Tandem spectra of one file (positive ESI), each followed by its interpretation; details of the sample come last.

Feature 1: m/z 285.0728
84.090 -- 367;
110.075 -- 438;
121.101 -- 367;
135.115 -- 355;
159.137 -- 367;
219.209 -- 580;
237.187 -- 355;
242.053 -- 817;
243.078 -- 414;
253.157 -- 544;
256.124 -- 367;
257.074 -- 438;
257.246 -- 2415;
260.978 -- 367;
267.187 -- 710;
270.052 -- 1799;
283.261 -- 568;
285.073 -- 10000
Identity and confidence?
The ion is C16H13O5+. This scan alone may not settle the call. Eluted at 3.9 min.

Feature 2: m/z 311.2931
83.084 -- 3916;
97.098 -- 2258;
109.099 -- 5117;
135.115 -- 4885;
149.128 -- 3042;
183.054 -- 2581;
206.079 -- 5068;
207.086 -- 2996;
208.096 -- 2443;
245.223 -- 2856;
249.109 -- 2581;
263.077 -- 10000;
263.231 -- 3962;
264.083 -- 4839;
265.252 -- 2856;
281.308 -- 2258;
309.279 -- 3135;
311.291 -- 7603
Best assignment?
Best ion formula, uncertain: C20H39O2+. Some main peaks are unassigned, so the spectrum may be mixed. Eluted at 4.0 min.

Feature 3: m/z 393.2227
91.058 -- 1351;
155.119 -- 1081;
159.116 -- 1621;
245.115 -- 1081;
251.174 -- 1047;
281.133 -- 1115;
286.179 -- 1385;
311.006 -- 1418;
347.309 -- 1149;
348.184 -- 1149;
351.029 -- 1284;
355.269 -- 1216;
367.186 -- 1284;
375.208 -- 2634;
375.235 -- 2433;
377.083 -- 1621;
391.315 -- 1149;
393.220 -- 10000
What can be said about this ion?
Best ion formula, uncertain: C20H34NaO6+. This scan alone may not settle the call. Eluted at 4.2 min.

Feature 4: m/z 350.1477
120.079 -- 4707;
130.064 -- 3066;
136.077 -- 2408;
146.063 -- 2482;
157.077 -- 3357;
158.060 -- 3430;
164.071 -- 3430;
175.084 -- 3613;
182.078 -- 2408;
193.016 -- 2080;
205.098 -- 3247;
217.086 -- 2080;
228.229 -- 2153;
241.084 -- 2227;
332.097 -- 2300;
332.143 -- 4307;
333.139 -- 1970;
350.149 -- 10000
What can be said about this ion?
Best ion formula, uncertain: C20H20N3O3+. Eluted at 3.8 min.

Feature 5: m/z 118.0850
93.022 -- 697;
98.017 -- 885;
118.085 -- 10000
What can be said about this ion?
Best ion formula, uncertain: C5H12NO2+. Eluted at 4.1 min.

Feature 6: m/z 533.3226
86.097 -- 2115 [C5H12N+];
126.020 -- 4346 [C2H8NO3S+];
147.113 -- 1615;
148.005 -- 1577 [C4H6NO3S+];
159.115 -- 1808 [C12H15+];
183.119 -- 1808 [C11H19S+];
321.189 -- 1769 [C15H29O7+];
405.278 -- 1654;
462.267 -- 2423 [C26H40NO4S+];
463.278 -- 2000 [C22H43N2O6S+];
480.277 -- 10000 [C26H42NO5S+];
481.278 -- 3577;
491.204 -- 1692;
498.290 -- 6387;
516.287 -- 2654;
530.269 -- 1731;
530.315 -- 3538;
531.301 -- 2192
What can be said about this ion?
Best ion formula, uncertain: C26H49N2O7S+. Class: Steroids and steroid derivatives. Eluted at 4.1 min.
Ranked candidates for C26H45NO7S [M+NH4]+: 0.12 CC(CCC(=O)NCCS(=O)(=O)O)C1CCC2C3(O)CCC4CC(O)CCC4(C)C3CC(O)C12C; 0.04 taurohyocholic acid, CC(CCC(=O)NCCS(=O)(=O)O)C1CCC2C3C(O)C(O)C4CC(O)CCC4(C)C3CCC12C; 0.84 not listed

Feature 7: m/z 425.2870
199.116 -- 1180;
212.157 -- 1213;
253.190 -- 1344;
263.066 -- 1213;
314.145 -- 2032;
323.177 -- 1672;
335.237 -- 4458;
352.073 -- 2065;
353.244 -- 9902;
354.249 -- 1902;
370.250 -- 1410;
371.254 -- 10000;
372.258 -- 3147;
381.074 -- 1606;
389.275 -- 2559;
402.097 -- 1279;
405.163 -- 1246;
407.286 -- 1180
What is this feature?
Neutral losses: 3 H2O to 371.254. Eluted at 3.7 min.

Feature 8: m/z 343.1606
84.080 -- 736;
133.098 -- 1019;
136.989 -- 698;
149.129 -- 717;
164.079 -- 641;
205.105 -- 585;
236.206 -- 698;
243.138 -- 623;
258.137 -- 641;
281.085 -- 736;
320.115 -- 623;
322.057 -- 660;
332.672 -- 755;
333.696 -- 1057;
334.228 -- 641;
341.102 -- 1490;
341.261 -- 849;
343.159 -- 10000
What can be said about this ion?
Best ion formula, uncertain: C19H23N2O4+. This scan alone may not settle the call. Eluted at 3.8 min.

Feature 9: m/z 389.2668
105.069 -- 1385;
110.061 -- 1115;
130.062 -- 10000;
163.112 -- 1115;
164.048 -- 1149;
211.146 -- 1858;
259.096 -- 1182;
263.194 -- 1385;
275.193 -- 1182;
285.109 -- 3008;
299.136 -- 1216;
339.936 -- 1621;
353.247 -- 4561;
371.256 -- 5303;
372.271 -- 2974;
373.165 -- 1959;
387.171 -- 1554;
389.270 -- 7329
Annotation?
Neutral losses: H2O to 371.256, 2 H2O to 353.247. By mass alone: 110.061 C6H8NO+. Eluted at 3.9 min.

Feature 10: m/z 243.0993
105.069 -- 310 [C8H9+];
107.049 -- 2776 [C7H7O+];
120.921 -- 299;
121.065 -- 609 [C8H9O+];
123.043 -- 7568 [C7H7O2+];
124.044 -- 443;
133.062 -- 4358;
134.066 -- 918;
135.063 -- 310;
149.055 -- 663;
154.968 -- 288;
168.982 -- 409;
170.914 -- 288;
177.977 -- 321;
180.123 -- 288;
218.088 -- 354;
233.107 -- 432;
243.101 -- 10000 [precursor]
Which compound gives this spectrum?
C15H15O3+; most likely C15H14O3 as [M+H]+. No structure assigned. This scan alone may not settle the call. Eluted at 4.4 min.
Ranked candidates for C15H14O3 [M+H]+: 0.18 Equol, Oc1ccc(C2COc3cc(O)ccc3C2)cc1; 0.07 4-(3,4-dihydro-2H-chromen-3-yl)benzene-1,3-diol, Oc1ccc(C2COc3ccccc3C2)c(O)c1; 0.03 2-(3-hydroxyphenyl)-3,4-dihydro-2H-chromen-7-ol, Oc1cccc(C2CCc3ccc(O)cc3O2)c1; 0.72 not listed

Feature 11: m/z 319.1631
83.083 -- 970 [C6H11+];
116.016 -- 944;
134.058 -- 997 [C8H8NO+];
136.111 -- 862 [C9H14N+];
148.071 -- 1510;
158.110 -- 970;
166.085 -- 9863 [C9H12NO2+];
176.066 -- 1887;
190.139 -- 1105;
194.081 -- 4529 [C10H12NO3+];
203.057 -- 1348;
233.235 -- 862;
273.160 -- 4690 [C16H21N2O2+];
277.108 -- 1186;
301.154 -- 5176 [C17H21N2O3+];
302.153 -- 2184;
304.148 -- 862;
319.164 -- 10000 [precursor]
What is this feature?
Best ion formula, uncertain: C17H23N2O4+. Eluted at 3.8 min.
Ranked candidates for C17H22N2O4 [M+H]+: 0.33 CCc1c(Cc2[nH]c(C(=O)O)c(C)c2CC)[nH]c(C(=O)O)c1C; 0.67 not listed

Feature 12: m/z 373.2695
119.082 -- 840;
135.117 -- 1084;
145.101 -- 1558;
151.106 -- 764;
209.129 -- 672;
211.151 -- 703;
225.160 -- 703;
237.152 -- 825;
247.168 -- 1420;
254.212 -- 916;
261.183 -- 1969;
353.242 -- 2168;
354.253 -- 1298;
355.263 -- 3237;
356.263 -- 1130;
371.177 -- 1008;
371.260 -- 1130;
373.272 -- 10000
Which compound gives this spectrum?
The ion is C24H37O3+. This scan alone may not settle the call. Eluted at 4.3 min.

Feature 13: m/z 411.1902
129.099 -- 1094;
145.028 -- 3828 [C9H5O2+];
145.070 -- 1276;
147.043 -- 5757 [C9H7O2+];
148.047 -- 1276;
177.055 -- 7632 [C10H9O3+];
178.088 -- 1381;
229.117 -- 2057 [C10H17N2O4+];
235.146 -- 2578 [C18H19+];
265.156 -- 2213 [C19H21O+];
266.152 -- 1198 [C18H20NO+];
291.134 -- 1693;
337.123 -- 1250;
374.094 -- 1250;
395.231 -- 1042;
400.153 -- 1302;
408.270 -- 1432;
411.186 -- 10000 [precursor]
Annotation?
Best ion formula, uncertain: C23H27N2O5+. Class: Cinnamic acids and derivatives. Eluted at 3.9 min.
Ranked candidates for C23H26N2O5 [M+H]+: 0.38 COc1cc(C=CC(=O)NCCCCNC(=O)C=Cc2ccc(O)cc2)ccc1O; 0.04 Coumaroyl feruloylputrescine, COc1cc(C=CC(=O)N(CCCCN)C(=O)C=Cc2ccc(O)cc2)ccc1O; 0.58 not listed

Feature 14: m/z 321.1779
108.078 -- 2170;
126.090 -- 2206 [C7H12NO+];
150.090 -- 4021 [C9H12NO+];
168.100 -- 4805 [C9H14NO2+];
178.084 -- 4395 [C10H12NO2+];
196.096 -- 2100 [C10H14NO3+];
197.094 -- 1068 [C14H13O+];
217.142 -- 765 [C11H21O4+];
226.090 -- 783;
233.155 -- 1103;
261.157 -- 1050 [C15H21N2O2+];
275.171 -- 1334 [C16H23N2O2+];
293.184 -- 2153 [C16H25N2O3+];
294.187 -- 694;
303.170 -- 3149 [C17H23N2O3+];
304.177 -- 1423;
319.303 -- 925;
321.179 -- 10000 [precursor]
What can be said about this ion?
C17H25N2O4+; most likely C17H24N2O4 as [M+H]+. No structure assigned. Eluted at 3.8 min.

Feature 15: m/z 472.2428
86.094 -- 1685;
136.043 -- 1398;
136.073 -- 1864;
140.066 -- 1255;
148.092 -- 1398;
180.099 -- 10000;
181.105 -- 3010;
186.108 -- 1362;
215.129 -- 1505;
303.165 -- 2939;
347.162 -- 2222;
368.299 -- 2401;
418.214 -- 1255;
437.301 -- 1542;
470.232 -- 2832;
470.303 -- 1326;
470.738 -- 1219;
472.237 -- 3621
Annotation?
By mass alone: 86.094 C5H12N+. Possible markers: 86.094 (leucine or isoleucine immonium). Eluted at 4.1 min.

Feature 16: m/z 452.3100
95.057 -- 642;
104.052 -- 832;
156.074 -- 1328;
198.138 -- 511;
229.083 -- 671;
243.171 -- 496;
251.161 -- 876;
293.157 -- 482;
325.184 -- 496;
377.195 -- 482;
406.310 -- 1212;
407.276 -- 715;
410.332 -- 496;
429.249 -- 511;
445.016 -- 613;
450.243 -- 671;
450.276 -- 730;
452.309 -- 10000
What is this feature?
Best ion formula, uncertain: C24H42N3O5+. This scan alone may not settle the call. Eluted at 4.4 min.

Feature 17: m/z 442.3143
211.151 -- 602;
225.158 -- 602;
335.233 -- 1459;
336.252 -- 636 [C20H34NO3+];
353.246 -- 5142 [C24H33O2+];
354.249 -- 1925;
355.252 -- 645;
371.255 -- 10000 [C24H35O3+];
372.259 -- 2935;
373.259 -- 704;
389.267 -- 7373 [C24H37O4+];
390.273 -- 1510;
407.284 -- 1442;
408.279 -- 712;
426.259 -- 594;
435.757 -- 636;
440.212 -- 882;
442.311 -- 4521 [precursor]
Annotation?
[M+NH4]+ of C24H40O6; best candidate, uncertain: CC(CCC(=O)O)C1CCC2C3C(O)C(O)C4CC(O)CCC4(C)C3CC(O)C12C. Class: Steroids and steroid derivatives. Eluted at 4.3 min.
Ranked candidates for C24H40O6 [M+NH4]+: 0.63 CC(CCC(=O)O)C1CCC2C3C(O)C(O)C4CC(O)CCC4(C)C3CC(O)C12C; 0.04 CC(CCC(=O)O)C1CCC2C3C(O)CC4(O)CC(O)CCC4(C)C3CC(O)C12C; 0.03 2b-Hydroxycholate, CC(CCC(=O)O)C1CCC2C3C(O)CC4CC(O)C(O)CC4(C)C3CC(O)C12C; 0.30 not listed

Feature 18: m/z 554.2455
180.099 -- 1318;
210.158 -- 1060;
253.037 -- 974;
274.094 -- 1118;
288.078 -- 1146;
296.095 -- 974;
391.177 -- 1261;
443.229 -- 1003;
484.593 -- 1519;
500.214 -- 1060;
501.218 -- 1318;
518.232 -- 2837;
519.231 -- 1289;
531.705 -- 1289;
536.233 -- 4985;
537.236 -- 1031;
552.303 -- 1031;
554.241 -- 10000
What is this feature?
Neutral losses: H2O to 536.233, 3 H2O to 500.214. Eluted at 4.1 min.

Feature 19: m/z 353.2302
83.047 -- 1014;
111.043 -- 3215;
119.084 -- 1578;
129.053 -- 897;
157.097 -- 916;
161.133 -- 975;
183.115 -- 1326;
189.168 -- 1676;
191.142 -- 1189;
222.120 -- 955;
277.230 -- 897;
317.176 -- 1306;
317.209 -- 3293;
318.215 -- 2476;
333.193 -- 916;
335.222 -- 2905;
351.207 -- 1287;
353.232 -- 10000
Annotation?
The ion is C20H33O5+. Eluted at 4.2 min.

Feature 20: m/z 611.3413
140.067 -- 892;
142.088 -- 843;
181.101 -- 1091 [C14H13+];
211.124 -- 926;
301.152 -- 1868 [C17H21N2O3+];
343.162 -- 2446 [C19H23N2O4+];
344.137 -- 1008;
344.169 -- 2776 [C16H26NO7+];
446.204 -- 793;
466.223 -- 909;
468.247 -- 10000;
469.246 -- 3503 [C30H33N2O3+];
593.331 -- 6133 [C33H45N4O6+];
594.339 -- 1852;
608.270 -- 1322;
608.335 -- 1058;
609.325 -- 975;
611.342 -- 7998 [precursor]
Identity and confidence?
C33H47N4O7+; most likely C33H46N4O7 as [M+H]+. No structure assigned. Class: Tetrapyrroles and derivatives. This scan alone may not settle the call. Eluted at 3.9 min.
Ranked candidates for C33H46N4O7 [M+H]+: 0.06 CCC1C(C=C2NC(Cc3[nH]c(CC4NC(=O)C(C(C)O)=C4C)c(C)c3CCC(=O)O)=C(CCC(=O)O)C2C)NC(=O)C1C; 0.05 CC=C1C(O)NC(Cc2[nH]c(C=c3[nH]c(=C(O)C4NC(=O)C(C)C4CC)c(C)c3CCC(=O)O)c(CCC(=O)O)c2C)C1C; 0.89 not listed

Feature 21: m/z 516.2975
126.022 -- 7510 [C2H8NO3S+];
135.117 -- 894 [C10H15+];
157.100 -- 1134 [C12H13+];
161.131 -- 2028 [C12H17+];
173.130 -- 1255 [C13H17+];
208.058 -- 894 [C10H10NO4+];
257.193 -- 1065 [C15H29OS+];
319.240 -- 2183;
337.250 -- 1959;
355.263 -- 2045;
462.264 -- 3953 [C26H40NO4S+];
463.270 -- 2234 [C23H43O7S+];
480.279 -- 10000;
481.283 -- 3918;
482.287 -- 1615;
498.284 -- 2457 [C26H44NO6S+];
500.288 -- 1117;
516.297 -- 1581 [precursor]
Annotation?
[M+H]+ of C26H45NO7S; best candidate, uncertain: taurohyocholic acid, CC(CCC(=O)NCCS(=O)(=O)O)C1CCC2C3C(O)C(O)C4CC(O)CCC4(C)C3CCC12C. Class: Steroids and steroid derivatives. Eluted at 4.1 min.
Ranked candidates for C26H45NO7S [M+H]+: 0.53 taurohyocholic acid, CC(CCC(=O)NCCS(=O)(=O)O)C1CCC2C3C(O)C(O)C4CC(O)CCC4(C)C3CCC12C; 0.07 CC(CCC(=O)NCCS(=O)(=O)O)C1CCC2C3CC(O)C4CC(O)CCC4(C)C3CC(O)C12C; 0.05 CC(CCC(=O)NCCS(=O)(=O)O)C1CCC2C3(O)CCC4CC(O)CCC4(C)C3CC(O)C12C; 0.35 not listed

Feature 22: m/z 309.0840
81.074 -- 973;
95.085 -- 829;
114.063 -- 919;
121.100 -- 1207;
137.132 -- 1135;
163.151 -- 1045;
190.068 -- 793;
205.073 -- 2542 [C14H9N2+];
206.076 -- 2054;
207.091 -- 793 [C14H11N2+];
235.205 -- 829;
263.079 -- 10000 [C16H11N2O2+];
263.235 -- 1279;
264.081 -- 1730;
265.277 -- 847;
281.090 -- 1405 [C16H13N2O3+];
291.075 -- 2234 [C17H11N2O3+];
309.085 -- 7622 [precursor]
Best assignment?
C17H13N2O4+; most likely C17H12N2O4 as [M+H]+. No structure assigned. This scan alone may not settle the call. Eluted at 4.0 min.
Ranked candidates for C17H12N2O4 [M+H]+: 0.39 Flazin, O=C(O)c1cc2c([nH]c3ccccc32)c(-c2ccc(CO)o2)n1; 0.03 Chaetominedione, O=c1[nH]c(O)c2cc3ccccc3nc2c1-c1ccc(CO)o1; 0.58 not listed

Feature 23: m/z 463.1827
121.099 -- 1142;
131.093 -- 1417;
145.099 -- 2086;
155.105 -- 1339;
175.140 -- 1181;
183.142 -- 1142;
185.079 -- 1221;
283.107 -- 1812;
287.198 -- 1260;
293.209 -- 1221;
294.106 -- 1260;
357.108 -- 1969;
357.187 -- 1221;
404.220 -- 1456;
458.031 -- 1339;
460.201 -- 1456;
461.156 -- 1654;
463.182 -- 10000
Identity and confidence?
The ion is C24H28N2NaO6+. This ion alone may not settle the call. Eluted at 4.0 min.

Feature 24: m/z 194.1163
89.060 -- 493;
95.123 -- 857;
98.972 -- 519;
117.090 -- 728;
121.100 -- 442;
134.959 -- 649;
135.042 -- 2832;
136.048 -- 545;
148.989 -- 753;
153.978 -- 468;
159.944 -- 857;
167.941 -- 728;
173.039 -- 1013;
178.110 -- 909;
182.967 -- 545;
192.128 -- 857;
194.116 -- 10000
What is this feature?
Best ion formula, uncertain: C11H16NO2+. Eluted at 4.2 min.

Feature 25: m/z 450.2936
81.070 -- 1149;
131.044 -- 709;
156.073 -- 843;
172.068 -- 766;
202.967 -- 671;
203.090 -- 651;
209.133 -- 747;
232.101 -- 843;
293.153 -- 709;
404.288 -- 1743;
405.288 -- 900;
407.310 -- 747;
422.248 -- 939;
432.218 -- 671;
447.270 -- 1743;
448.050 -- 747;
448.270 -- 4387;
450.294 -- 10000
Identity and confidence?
Neutral losses: CH2O2 to 404.288. By mass alone: 81.070 C6H9+. Eluted at 4.2 min.

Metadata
Species: Mus musculus
Mass spectrometer: maXis
Treatment: normal chow diet
Health: NASH,lean, adenomas
Antibiotics: none
Strain: C57Bl/6
Genotype: wild type
Time: 11 months
Material: feces
Method: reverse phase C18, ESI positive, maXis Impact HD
Extract: ethanol-water (9:1)
Title: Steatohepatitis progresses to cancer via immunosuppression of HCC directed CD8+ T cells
